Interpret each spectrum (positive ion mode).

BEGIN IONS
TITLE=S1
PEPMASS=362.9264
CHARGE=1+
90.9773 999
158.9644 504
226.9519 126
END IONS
Probably not a sample metabolite as such: salt cluster ion, C5H5O10Na6+. Observed at 9.5 min.

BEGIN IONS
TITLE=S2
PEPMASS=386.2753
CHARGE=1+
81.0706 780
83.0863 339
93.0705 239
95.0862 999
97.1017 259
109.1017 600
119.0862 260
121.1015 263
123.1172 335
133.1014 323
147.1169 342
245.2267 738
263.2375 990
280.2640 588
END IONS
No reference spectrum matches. No formula scored well. Fragments with one fitting formula: 147.1169 C11H15+, 133.1014 C10H13+, 123.1172 C9H15+, 121.1015 C9H13+, 119.0862 C9H11+, 109.1017 C8H13+, 97.1017 C7H13+, 95.0862 C7H11+, 93.0705 C7H9+, 83.0863 C6H11+, 81.0706 C6H9+. Observed at 6.1 min.

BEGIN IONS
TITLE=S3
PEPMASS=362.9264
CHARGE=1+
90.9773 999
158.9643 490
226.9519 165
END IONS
Probably not a sample metabolite as such: salt cluster ion, C5H5O10Na6+. Observed at 9.6 min.

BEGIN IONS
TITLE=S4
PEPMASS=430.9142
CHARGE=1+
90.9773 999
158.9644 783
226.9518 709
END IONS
Probably not a sample metabolite as such: salt cluster ion, C6H6O12Na7+. Observed at 9.6 min.

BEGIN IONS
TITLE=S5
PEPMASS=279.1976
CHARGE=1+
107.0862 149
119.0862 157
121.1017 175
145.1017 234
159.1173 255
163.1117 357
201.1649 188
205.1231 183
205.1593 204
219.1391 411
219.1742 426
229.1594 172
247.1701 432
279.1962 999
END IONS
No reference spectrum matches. No formula scored well. Fragments with one fitting formula: 159.1173 C12H15+, 145.1017 C11H13+, 121.1017 C9H13+, 119.0862 C9H11+, 107.0862 C8H11+. Observed at 6.0 min.

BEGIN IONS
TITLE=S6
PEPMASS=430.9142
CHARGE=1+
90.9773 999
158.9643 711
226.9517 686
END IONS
Probably not a sample metabolite as such: salt cluster ion, C6H6O12Na7+. Observed at 9.4 min.

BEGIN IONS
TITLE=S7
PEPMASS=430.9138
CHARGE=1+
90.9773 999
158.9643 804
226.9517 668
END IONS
Probably not a sample metabolite as such: salt cluster ion, C6H6O12Na7+. Observed at 9.3 min.

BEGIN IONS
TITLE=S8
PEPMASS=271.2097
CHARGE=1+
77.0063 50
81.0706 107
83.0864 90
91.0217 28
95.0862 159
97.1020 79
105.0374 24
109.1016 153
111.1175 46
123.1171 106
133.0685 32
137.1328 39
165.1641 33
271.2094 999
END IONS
Ion C16H31OS+, likely [M+H]+ of C16H30OS; structure open. Observed at 6.3 min.
Peaks: m/z 271.2094 C16H31OS+ (precursor); m/z 165.1641 C12H21+; m/z 137.1328 C10H17+; m/z 133.0685 C6H13OS+; m/z 123.1171 C9H15+; m/z 111.1175 C8H15+; m/z 109.1016 C8H13+; m/z 105.0374 C4H9OS+; m/z 97.1020 C7H13+; m/z 95.0862 C7H11+; m/z 91.0217 C3H7OS+; m/z 83.0864 C6H11+; m/z 81.0706 C6H9+; m/z 77.0063 C2H5OS+

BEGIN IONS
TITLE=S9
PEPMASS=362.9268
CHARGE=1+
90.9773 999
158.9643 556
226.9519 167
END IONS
Probably not a sample metabolite as such: salt cluster ion, C5H5O10Na6+. Observed at 9.4 min.

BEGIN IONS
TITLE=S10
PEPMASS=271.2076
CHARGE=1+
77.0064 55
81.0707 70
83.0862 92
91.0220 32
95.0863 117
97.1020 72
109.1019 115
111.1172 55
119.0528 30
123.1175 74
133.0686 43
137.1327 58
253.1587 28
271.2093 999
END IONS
Ion C16H31OS+, likely [M+H]+ of C16H30OS; structure open. Observed at 6.3 min.
Peaks: m/z 271.2093 C16H31OS+ (precursor); m/z 137.1327 C10H17+; m/z 133.0686 C6H13OS+; m/z 123.1175 C9H15+; m/z 119.0528 C5H11OS+; m/z 111.1172 C8H15+; m/z 109.1019 C8H13+; m/z 97.1020 C7H13+; m/z 95.0863 C7H11+; m/z 91.0220 C3H7OS+; m/z 83.0862 C6H11+; m/z 81.0707 C6H9+; m/z 77.0064 C2H5OS+

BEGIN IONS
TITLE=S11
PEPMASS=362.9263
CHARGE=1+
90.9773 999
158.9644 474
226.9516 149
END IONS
Probably not a sample metabolite as such: salt cluster ion, C5H5O10Na6+. Observed at 10.0 min.

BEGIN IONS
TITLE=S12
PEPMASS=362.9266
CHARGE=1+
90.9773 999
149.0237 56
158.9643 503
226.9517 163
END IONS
Probably not a sample metabolite as such: salt cluster ion, C5H5O10Na6+. Observed at 9.7 min.

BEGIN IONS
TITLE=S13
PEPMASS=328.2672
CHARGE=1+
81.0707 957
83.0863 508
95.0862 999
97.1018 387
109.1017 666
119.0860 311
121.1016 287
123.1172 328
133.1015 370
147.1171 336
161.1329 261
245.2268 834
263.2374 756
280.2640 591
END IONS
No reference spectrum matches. Candidate ion formulas, none certain: C19H38NOS+, score 0.31. Losses from the precursor: CH4S to 280.2640. Fragments with one fitting formula: 123.1172 C9H15+, 121.1016 C9H13+, 119.0860 C9H11+, 109.1017 C8H13+, 97.1018 C7H13+, 95.0862 C7H11+, 83.0863 C6H11+, 81.0707 C6H9+. Observed at 6.5 min.

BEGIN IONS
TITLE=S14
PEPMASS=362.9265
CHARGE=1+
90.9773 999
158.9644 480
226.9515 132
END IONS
Probably not a sample metabolite as such: salt cluster ion, C5H5O10Na6+. Observed at 9.3 min.

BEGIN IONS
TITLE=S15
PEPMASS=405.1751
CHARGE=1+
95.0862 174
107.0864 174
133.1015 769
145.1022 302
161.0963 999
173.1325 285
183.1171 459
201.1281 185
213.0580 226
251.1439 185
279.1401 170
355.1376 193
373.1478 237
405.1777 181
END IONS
Tentative composition C18H29O10+. Observed at 6.1 min.
Peaks: m/z 405.1777 C18H29O10+ (precursor); m/z 201.1281 C14H17O+; m/z 183.1171 C14H15+; m/z 173.1325 C13H17+; m/z 161.0963 C11H13O+; m/z 145.1022 C11H13+; m/z 133.1015 C10H13+; m/z 107.0864 C8H11+; m/z 95.0862 C7H11+

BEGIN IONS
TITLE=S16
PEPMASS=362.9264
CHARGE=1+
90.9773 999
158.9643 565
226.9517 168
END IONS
Probably not a sample metabolite as such: salt cluster ion, C5H5O10Na6+. Observed at 9.8 min.

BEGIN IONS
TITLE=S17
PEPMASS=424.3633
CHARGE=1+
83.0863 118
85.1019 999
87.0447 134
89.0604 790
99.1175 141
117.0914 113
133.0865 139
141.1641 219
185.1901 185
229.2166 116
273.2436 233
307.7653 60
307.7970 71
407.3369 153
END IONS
[M+NH4]+ of C22H46O6; a weak lead is Laureth-5, CCCCCCCCCCCCOCCOCCOCCOCCOCCO or something close to it. Class: Organooxygen compounds. Observed at 7.0 min.
Peaks: m/z 407.3369 C22H47O6+ (loss of NH3); m/z 229.2166 C14H29O2+; m/z 185.1901 C12H25O+; m/z 141.1641 C10H21+; m/z 117.0914 C6H13O2+; m/z 99.1175 C7H15+; m/z 87.0447 C4H7O2+; m/z 85.1019 C6H13+; m/z 83.0863 C6H11+

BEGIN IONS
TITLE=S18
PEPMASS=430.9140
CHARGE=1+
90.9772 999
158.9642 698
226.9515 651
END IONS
Probably not a sample metabolite as such: salt cluster ion, C6H6O12Na7+. Observed at 9.0 min.

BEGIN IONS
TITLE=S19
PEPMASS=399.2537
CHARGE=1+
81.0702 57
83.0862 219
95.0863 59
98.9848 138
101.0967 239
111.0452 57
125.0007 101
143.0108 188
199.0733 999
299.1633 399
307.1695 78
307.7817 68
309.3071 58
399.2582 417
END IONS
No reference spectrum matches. No formula scored well. Fragments with one fitting formula: 111.0452 C6H7O2+, 101.0967 C6H13O+, 95.0863 C7H11+, 83.0862 C6H11+, 81.0702 C6H9+. Observed at 6.4 min.

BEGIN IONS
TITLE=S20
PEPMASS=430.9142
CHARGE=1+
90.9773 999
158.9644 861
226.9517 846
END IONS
Probably not a sample metabolite as such: salt cluster ion, C6H6O12Na7+. Observed at 9.2 min.

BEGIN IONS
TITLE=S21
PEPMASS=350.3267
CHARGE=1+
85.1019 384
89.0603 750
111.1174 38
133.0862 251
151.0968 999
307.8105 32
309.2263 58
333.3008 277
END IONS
[M+NH4]+ of C19H40O4; a weak lead is 2-[2-(2-tridecoxyethoxy)ethoxy]ethanol, CCCCCCCCCCCCCOCCOCCOCCO or something close to it. Class: Organooxygen compounds. Observed at 7.3 min.
Peaks: m/z 333.3008 C19H41O4+ (loss of NH3); m/z 151.0968 C6H15O4+; m/z 85.1019 C6H13+
Candidates for C19H40O4 [M+NH4]+, with the chance of each: 2-[2-(2-tridecoxyethoxy)ethoxy]ethanol, CCCCCCCCCCCCCOCCOCCOCCO, p=57%; something else, p=43%

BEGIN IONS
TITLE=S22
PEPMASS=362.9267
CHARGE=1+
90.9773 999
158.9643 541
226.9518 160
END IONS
Probably not a sample metabolite as such: salt cluster ion, C5H5O10Na6+. Observed at 9.2 min.

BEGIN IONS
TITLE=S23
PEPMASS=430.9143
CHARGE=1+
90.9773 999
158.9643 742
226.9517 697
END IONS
Probably not a sample metabolite as such: salt cluster ion, C6H6O12Na7+. Observed at 9.7 min.

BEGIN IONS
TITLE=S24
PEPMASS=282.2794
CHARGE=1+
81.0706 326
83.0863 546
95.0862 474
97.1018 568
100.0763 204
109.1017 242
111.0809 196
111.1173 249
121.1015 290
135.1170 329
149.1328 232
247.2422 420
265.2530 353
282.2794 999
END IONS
Tentatively the lipid FA 18:1 amide (C18H35NO, [M+H]+). Observed at 8.4 min.
Peaks: m/z 282.2794 C18H36NO+ (precursor); m/z 265.2530 C18H33O+ (loss of NH3); m/z 247.2422 C18H31+ (loss of H2O + NH3); m/z 149.1328 C11H17+; m/z 135.1170 C10H15+; m/z 121.1015 C9H13+; m/z 111.1173 C8H15+; m/z 111.0809 C7H11O+; m/z 109.1017 C8H13+; m/z 100.0763 C5H10NO+; m/z 97.1018 C7H13+; m/z 95.0862 C7H11+; m/z 83.0863 C6H11+; m/z 81.0706 C6H9+

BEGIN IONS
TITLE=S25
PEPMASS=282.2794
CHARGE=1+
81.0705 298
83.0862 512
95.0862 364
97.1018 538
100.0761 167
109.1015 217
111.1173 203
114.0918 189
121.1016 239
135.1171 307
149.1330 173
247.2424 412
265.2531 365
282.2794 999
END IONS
Tentatively the lipid FA 18:1 amide (C18H35NO, [M+H]+). Observed at 8.5 min.
Peaks: m/z 282.2794 C18H36NO+ (precursor); m/z 265.2531 C18H33O+ (loss of NH3); m/z 247.2424 C18H31+ (loss of H2O + NH3); m/z 149.1330 C11H17+; m/z 135.1171 C10H15+; m/z 121.1016 C9H13+; m/z 114.0918 C6H12NO+; m/z 111.1173 C8H15+; m/z 109.1015 C8H13+; m/z 100.0761 C5H10NO+; m/z 97.1018 C7H13+; m/z 95.0862 C7H11+; m/z 83.0862 C6H11+; m/z 81.0705 C6H9+

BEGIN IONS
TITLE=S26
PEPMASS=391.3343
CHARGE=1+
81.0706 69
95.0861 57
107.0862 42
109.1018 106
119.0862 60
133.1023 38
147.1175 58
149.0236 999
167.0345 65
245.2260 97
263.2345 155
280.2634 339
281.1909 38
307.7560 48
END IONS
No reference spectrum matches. No formula scored well. Fragments with one fitting formula: 147.1175 C11H15+, 119.0862 C9H11+, 109.1018 C8H13+, 95.0861 C7H11+, 81.0706 C6H9+. Observed at 6.5 min.

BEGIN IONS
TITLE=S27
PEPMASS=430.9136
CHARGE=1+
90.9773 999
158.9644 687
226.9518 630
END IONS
Probably not a sample metabolite as such: salt cluster ion, C6H6O12Na7+. Observed at 10.0 min.

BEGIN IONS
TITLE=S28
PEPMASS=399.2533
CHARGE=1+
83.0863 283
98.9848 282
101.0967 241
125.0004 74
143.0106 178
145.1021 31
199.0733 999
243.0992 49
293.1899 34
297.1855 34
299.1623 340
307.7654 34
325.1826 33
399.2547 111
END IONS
Likely Tri(butoxyethyl)phosphate, CCCCOCCOP(=O)(OCCOCCCC)OCCOCCCC (C18H39O7P, [M+H]+). Class: Organic phosphoric acids and derivatives. Observed at 6.4 min.
Peaks: m/z 399.2547 C18H40O7P+ (precursor); m/z 299.1623 C12H28O6P+; m/z 243.0992 C8H20O6P+; m/z 199.0733 C6H16O5P+; m/z 143.0106 C2H8O5P+; m/z 125.0004 C2H6O4P+; m/z 101.0967 C6H13O+; m/z 98.9848 H4O4P+; m/z 83.0863 C6H11+
Candidates for C18H39O7P [M+H]+, with the chance of each: Tri(butoxyethyl)phosphate, CCCCOCCOP(=O)(OCCOCCCC)OCCOCCCC, p=88%; something else, p=12%

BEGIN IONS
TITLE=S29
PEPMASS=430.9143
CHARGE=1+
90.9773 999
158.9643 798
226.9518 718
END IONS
Probably not a sample metabolite as such: salt cluster ion, C6H6O12Na7+. Observed at 9.5 min.

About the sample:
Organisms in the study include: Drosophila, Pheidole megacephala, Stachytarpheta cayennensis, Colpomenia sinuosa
Instrument: Q Exactive
Preparation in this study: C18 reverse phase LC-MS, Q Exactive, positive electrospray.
This injection: material: seawater dissolved organic matter; latitude and longitude as deposited: 21.63 N, 158.04 W; extract: methanol (100%); method: C18 reverse phase, positive mode, Q Exactive
Study: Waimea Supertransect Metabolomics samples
